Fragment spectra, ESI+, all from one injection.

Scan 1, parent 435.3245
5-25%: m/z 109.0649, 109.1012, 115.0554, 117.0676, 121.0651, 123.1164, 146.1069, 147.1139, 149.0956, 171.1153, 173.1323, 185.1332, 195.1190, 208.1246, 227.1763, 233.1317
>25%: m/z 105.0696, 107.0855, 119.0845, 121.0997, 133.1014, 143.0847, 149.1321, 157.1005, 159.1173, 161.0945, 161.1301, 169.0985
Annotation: Best ion formula, uncertain: C30H43O2+. This scan alone may not settle the call. (p = 0.82). RT = 9.8 min.
Peak formulas, by exact mass: m/z 105.0696 C8H9+; m/z 107.0855 C8H11+; m/z 109.0649 C7H9O+; m/z 109.1012 C8H13+; m/z 119.0845 C9H11+; m/z 121.0651 C8H9O+; m/z 123.1164 C9H15+; m/z 143.0847 C11H11+; m/z 149.0956 C10H13O+; m/z 149.1321 C11H17+; m/z 157.1005 C12H13+; m/z 159.1173 C12H15+; m/z 161.0945 C11H13O+; m/z 171.1153 C13H15+; m/z 173.1323 C13H17+; m/z 185.1332 C14H17+; m/z 233.1317 C18H17+

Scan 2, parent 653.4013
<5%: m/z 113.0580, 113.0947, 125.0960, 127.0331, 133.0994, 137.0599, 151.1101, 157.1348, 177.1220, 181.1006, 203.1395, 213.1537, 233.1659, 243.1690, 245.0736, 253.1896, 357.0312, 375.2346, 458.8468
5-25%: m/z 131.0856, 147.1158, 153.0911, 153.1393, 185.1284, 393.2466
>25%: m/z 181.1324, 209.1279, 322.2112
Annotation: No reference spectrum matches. Formula: undetermined. By mass alone: 153.1393 C9H17N2+, 131.0856 C10H11+. RT = 9.8 min

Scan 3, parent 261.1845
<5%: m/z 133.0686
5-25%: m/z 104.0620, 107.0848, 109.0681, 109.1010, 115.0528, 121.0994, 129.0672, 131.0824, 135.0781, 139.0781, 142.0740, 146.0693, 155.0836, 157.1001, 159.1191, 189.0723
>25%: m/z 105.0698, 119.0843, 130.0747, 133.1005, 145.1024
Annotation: Best ion formula, uncertain: C17H25O2+. (p = 0.70). RT = 9.7 min.
Peak formulas, by exact mass: m/z 105.0698 C8H9+ (loss of C9H16O2); m/z 107.0848 C8H11+ (loss of C9H14O2); m/z 109.1010 C8H13+ (loss of C9H12O2); m/z 115.0528 C9H7+ (loss of C8H18O2); m/z 119.0843 C9H11+ (loss of C8H14O2); m/z 157.1001 C12H13+ (loss of C5H12O2)

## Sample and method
Sample origin: Oldenlandia diffusa
MS platform: 6545 Q-TOF LC/MS
Preparation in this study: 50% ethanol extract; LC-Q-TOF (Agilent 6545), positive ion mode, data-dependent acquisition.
Extract: 50% ethanol
Material: herbal medicine (traditional Chinese medicine) extract
Project: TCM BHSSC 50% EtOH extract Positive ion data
